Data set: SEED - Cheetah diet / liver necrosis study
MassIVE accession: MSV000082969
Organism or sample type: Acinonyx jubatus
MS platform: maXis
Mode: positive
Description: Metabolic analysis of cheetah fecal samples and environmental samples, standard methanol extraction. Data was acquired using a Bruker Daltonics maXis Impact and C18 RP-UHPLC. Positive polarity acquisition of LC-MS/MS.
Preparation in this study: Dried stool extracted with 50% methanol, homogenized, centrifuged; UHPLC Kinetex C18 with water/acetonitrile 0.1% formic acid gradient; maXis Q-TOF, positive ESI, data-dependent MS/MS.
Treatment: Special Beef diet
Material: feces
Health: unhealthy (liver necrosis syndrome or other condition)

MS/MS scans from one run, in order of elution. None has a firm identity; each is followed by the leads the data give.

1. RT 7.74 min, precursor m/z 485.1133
FAINT (up to 5%) at m/z 207.0308, 283.0463, 302.0643.
MODERATE (5 to 25%) at m/z 223.0647, 225.0601 [C9H9F3N2Na+], 299.0592, 300.0676.
INTENSE (over 25%) at m/z 485.1122 [C23H21F3N2NaO3S+ (precursor)].
Annotation: Best ion formula, uncertain: C23H21F3N2NaO3S+. This ion alone may not settle the call.

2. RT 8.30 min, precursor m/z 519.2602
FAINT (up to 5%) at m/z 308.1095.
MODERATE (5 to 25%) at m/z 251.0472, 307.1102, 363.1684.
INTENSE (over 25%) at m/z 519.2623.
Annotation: Best ion formula, uncertain: C24H40N4NaO5S+. This ion alone may not settle the call.

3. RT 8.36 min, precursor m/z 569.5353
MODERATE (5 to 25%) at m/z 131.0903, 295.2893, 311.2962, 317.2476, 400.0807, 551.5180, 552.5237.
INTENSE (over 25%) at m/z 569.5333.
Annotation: Reads as inorganic or metal-containing ion. A better scan would help confirm this.

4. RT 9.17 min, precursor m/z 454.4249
FAINT (up to 5%) at m/z 269.3021.
MODERATE (5 to 25%) at m/z 71.0856 [C5H11+], 85.1013 [C6H13+], 121.1003 [C9H13+], 139.1312, 167.1250, 185.1375, 268.2993 [C18H38N+], 271.3188, 409.4237, 436.4156 [C28H54NO2+ (loss of H2O)], 437.4184.
INTENSE (over 25%) at m/z 138.1271 [C9H16N+], 166.1219 [C10H16NO+], 184.1330 [C10H18NO2+], 270.3157 [C18H40N+], 408.4205 [C27H54NO+ (loss of CH2O2)].
Annotation: [M+H]+ of C28H55NO3; a weak lead is 10-(octadecylamino)-10-oxodecanoic acid, CCCCCCCCCCCCCCCCCCNC(=O)CCCCCCCCC(=O)O or something close to it. Class: Fatty Acyls.
Ranked candidates for C28H55NO3 [M+H]+: 10-(octadecylamino)-10-oxodecanoic acid, CCCCCCCCCCCCCCCCCCNC(=O)CCCCCCCCC(=O)O 0.69; not listed 0.31

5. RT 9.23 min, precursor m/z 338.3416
MODERATE (5 to 25%) at m/z 79.0544 [C6H7+], 84.0872, 86.0603 [C4H8NO+], 123.1176 [C9H15+], 137.1307 [C10H17+], 139.1120 [C9H15O+], 142.1216 [C8H16NO+], 151.1471 [C11H19+], 153.1263 [C10H17O+], 156.1406, 163.1472 [C12H19+], 167.1449, 184.1680 [C11H22NO+], 296.3341.
INTENSE (over 25%) at m/z 69.0713, 81.0692 [C6H9+], 83.0853 [C6H11+], 85.1005 [C6H13+], 93.0683 [C7H9+], 95.0854 [C7H11+], 97.0648 [C6H9O+], 97.1009 [C7H13+], 100.0752 [C5H10NO+], 107.0857 [C8H11+], 109.1006 [C8H13+], 111.0809 [C7H11O+], 111.1163 [C8H15+], 114.0913 [C6H12NO+], 121.1014 [C9H13+], 125.0957 [C8H13O+], 128.1066 [C7H14NO+], 135.1152 [C10H15+], 149.1315 [C11H17+], 303.3029 [C22H39+ (loss of H2O + NH3)], 321.3155 [C22H41O+ (loss of NH3)], 338.3419 [C22H44NO+ (precursor)].
Annotation: Likely formula C22H43NO ([M+H]+, ion C22H44NO+). Class: Fatty Acyls.

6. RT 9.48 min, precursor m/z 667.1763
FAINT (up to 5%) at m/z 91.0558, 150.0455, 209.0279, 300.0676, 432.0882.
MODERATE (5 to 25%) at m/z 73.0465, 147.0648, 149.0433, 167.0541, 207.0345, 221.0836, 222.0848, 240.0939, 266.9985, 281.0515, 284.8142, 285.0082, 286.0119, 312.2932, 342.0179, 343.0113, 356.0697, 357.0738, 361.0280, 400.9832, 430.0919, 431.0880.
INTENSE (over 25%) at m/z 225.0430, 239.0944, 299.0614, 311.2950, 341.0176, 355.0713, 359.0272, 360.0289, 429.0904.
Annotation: Reads as siloxane background ion.

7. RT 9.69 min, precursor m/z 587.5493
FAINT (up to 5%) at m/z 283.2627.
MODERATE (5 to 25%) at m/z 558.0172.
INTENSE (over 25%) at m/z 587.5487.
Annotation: The ion is C36H72N2NaO2+. This ion alone may not settle the call.

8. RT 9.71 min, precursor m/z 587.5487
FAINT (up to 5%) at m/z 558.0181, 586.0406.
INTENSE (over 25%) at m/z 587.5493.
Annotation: The ion is C36H72N2NaO2+. This ion alone may not settle the call.

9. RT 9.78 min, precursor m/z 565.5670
FAINT (up to 5%) at m/z 300.3088, 328.3401.
MODERATE (5 to 25%) at m/z 281.2952 [C18H37N2+], 283.2832, 299.3051 [C18H39N2O+], 309.3262 [C20H41N2+], 311.3138, 327.3367 [C20H43N2O+], 565.5671 [C36H73N2O2+ (precursor)].
INTENSE (over 25%) at m/z 282.2791 [C18H36NO+], 310.3105 [C20H40NO+].
Annotation: Likely N-[2-(hexadecanoylamino)ethyl]octadecanamide, CCCCCCCCCCCCCCCCCC(=O)NCCNC(=O)CCCCCCCCCCCCCCC or a close isomer (C36H72N2O2, [M+H]+). Class: Fatty Acyls.
Ranked candidates for C36H72N2O2 [M+H]+: N-[2-(hexadecanoylamino)ethyl]octadecanamide, CCCCCCCCCCCCCCCCCC(=O)NCCNC(=O)CCCCCCCCCCCCCCC 0.73; not listed 0.27

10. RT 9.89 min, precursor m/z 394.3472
FAINT (up to 5%) at m/z 323.2599.
MODERATE (5 to 25%) at m/z 134.0965 [C9H12N+], 322.2512 [C23H32N+ from *C(C)(C)c1ccc(Nc2ccc(C(C)(C)CC(C)(C)C)cc2)cc1].
INTENSE (over 25%) at m/z 394.3475 [C28H44N+ (precursor)].
Annotation: Likely DODPA, CC(C)(C)CC(C)(C)c1ccc(Nc2ccc(C(C)(C)CC(C)(C)C)cc2)cc1 (C28H43N, [M+H]+). Class: Benzene and substituted derivatives.
Ranked candidates for C28H43N [M+H]+: DODPA, CC(C)(C)CC(C)(C)c1ccc(Nc2ccc(C(C)(C)CC(C)(C)C)cc2)cc1 0.70; CCCCCC(C)(C)c1ccc(Nc2ccc(C(C)(C)CCCCC)cc2)cc1 0.12; CCC(C)(C)C(C)(C)c1ccc(Nc2ccc(C(C)(C)C(C)(C)CC)cc2)cc1 0.04; not listed 0.14

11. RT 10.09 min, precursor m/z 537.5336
MODERATE (5 to 25%) at m/z 73.0473, 223.0700, 225.0428, 256.2625 [C16H34NO+], 281.2980, 283.2804, 284.8112, 285.0126, 299.0603, 299.3062 [C18H39N2O+], 300.3043, 310.3164, 318.7887, 355.0710, 356.0730, 363.7845, 365.1691, 381.7997, 408.7874, 426.7974, 444.8118.
INTENSE (over 25%) at m/z 282.2794 [C18H36NO+].
Annotation: [M+H]+ of C34H68N2O2; a weak lead is N-[2-(hexadecanoylamino)ethyl]hexadecanamide, CCCCCCCCCCCCCCCC(=O)NCCNC(=O)CCCCCCCCCCCCCCC or something close to it. Class: Fatty Acyls.
Ranked candidates for C34H68N2O2 [M+H]+: N-[2-(hexadecanoylamino)ethyl]hexadecanamide, CCCCCCCCCCCCCCCC(=O)NCCNC(=O)CCCCCCCCCCCCCCC 0.66; not listed 0.34

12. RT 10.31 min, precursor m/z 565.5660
FAINT (up to 5%) at m/z 312.3107, 562.4084.
MODERATE (5 to 25%) at m/z 281.2949 [C18H37N2+], 283.2796, 299.3044 [C18H39N2O+], 300.3149, 309.3268 [C20H41N2+], 311.3125, 328.3393, 565.5598 [C36H73N2O2+ (precursor)].
INTENSE (over 25%) at m/z 282.2793 [C18H36NO+], 310.3107 [C20H40NO+], 327.3366 [C20H43N2O+].
Annotation: Likely N-[2-(hexadecanoylamino)ethyl]octadecanamide, CCCCCCCCCCCCCCCCCC(=O)NCCNC(=O)CCCCCCCCCCCCCCC or a close isomer (C36H72N2O2, [M+H]+). Class: Fatty Acyls.
Ranked candidates for C36H72N2O2 [M+H]+: N-[2-(hexadecanoylamino)ethyl]octadecanamide, CCCCCCCCCCCCCCCCCC(=O)NCCNC(=O)CCCCCCCCCCCCCCC 0.73; not listed 0.27

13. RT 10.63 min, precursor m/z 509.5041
FAINT (up to 5%) at m/z 227.2192, 300.3091, 311.3142, 327.3349.
MODERATE (5 to 25%) at m/z 226.2147 [C14H28NO+], 253.2627 [C16H33N2+], 255.2516, 271.2735 [C16H35N2O+], 281.2958 [C18H37N2+], 283.2823, 299.3054 [C18H39N2O+], 310.3117 [C20H40NO+].
INTENSE (over 25%) at m/z 254.2479 [C16H32NO+], 282.2793 [C18H36NO+].
Annotation: [M+H]+ of C32H64N2O2; a weak lead is N-[2-(tetradecanoylamino)ethyl]hexadecanamide, CCCCCCCCCCCCCCCC(=O)NCCNC(=O)CCCCCCCCCCCCC or something close to it. Class: Fatty Acyls.
Ranked candidates for C32H64N2O2 [M+H]+: N-[2-(tetradecanoylamino)ethyl]hexadecanamide, CCCCCCCCCCCCCCCC(=O)NCCNC(=O)CCCCCCCCCCCCC 0.50; not listed 0.50

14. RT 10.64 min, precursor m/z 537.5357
FAINT (up to 5%) at m/z 208.8812, 225.0485, 253.0430, 268.0014, 280.8734, 282.0565, 286.0115, 299.0615, 300.3046, 319.8027, 356.0666, 357.0671, 365.1659.
MODERATE (5 to 25%) at m/z 223.0679, 281.2939 [C18H37N2+], 283.2812, 285.0057, 299.3071 [C18H39N2O+], 318.7918, 336.8058, 354.8121, 355.0739, 363.7812, 381.8007, 408.7869, 426.7936, 453.7847.
INTENSE (over 25%) at m/z 282.2787 [C18H36NO+].
Annotation: [M+H]+ of C34H68N2O2; a weak lead is N-[2-(hexadecanoylamino)ethyl]hexadecanamide, CCCCCCCCCCCCCCCC(=O)NCCNC(=O)CCCCCCCCCCCCCCC or something close to it. Class: Fatty Acyls.
Ranked candidates for C34H68N2O2 [M+H]+: N-[2-(hexadecanoylamino)ethyl]hexadecanamide, CCCCCCCCCCCCCCCC(=O)NCCNC(=O)CCCCCCCCCCCCCCC 0.63; not listed 0.37

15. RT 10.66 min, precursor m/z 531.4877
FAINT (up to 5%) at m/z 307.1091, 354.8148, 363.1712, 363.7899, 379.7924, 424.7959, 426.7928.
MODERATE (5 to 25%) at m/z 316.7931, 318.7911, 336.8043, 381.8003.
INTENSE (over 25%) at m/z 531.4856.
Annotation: The ion is C32H64N2NaO2+. This ion alone may not settle the call.

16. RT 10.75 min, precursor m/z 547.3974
MODERATE (5 to 25%) at m/z 194.0139, 279.1277, 298.3470, 306.1428, 307.1392, 308.1922, 545.3987.
INTENSE (over 25%) at m/z 193.0126 [C9H5O5+], 305.1382 [C17H21O5+], 323.1450 [C17H23O6+].
Annotation: Likely formula C33H54O6 ([M+H]+, ion C33H55O6+). Class: Benzene and substituted derivatives.
Ranked candidates for C33H54O6 [M+H]+: Tris(2-ethylhexyl)trimellitate, CCCCC(CC)COC(=O)c1ccc(C(=O)OCC(CC)CCCC)c(C(=O)OCC(CC)CCCC)c1 0.27; trioctyl benzene-1,2,4-tricarboxylate, CCCCCCCCOC(=O)c1ccc(C(=O)OCCCCCCCC)c(C(=O)OCCCCCCCC)c1 0.19; tris(6-methylheptyl) benzene-1,2,4-tricarboxylate, CC(C)CCCCCOC(=O)c1ccc(C(=O)OCCCCCC(C)C)c(C(=O)OCCCCCC(C)C)c1 0.05; trioctan-2-yl benzene-1,2,4-tricarboxylate, CCCCCCC(C)OC(=O)c1ccc(C(=O)OC(C)CCCCCC)c(C(=O)OC(C)CCCCCC)c1 0.04; not listed 0.45
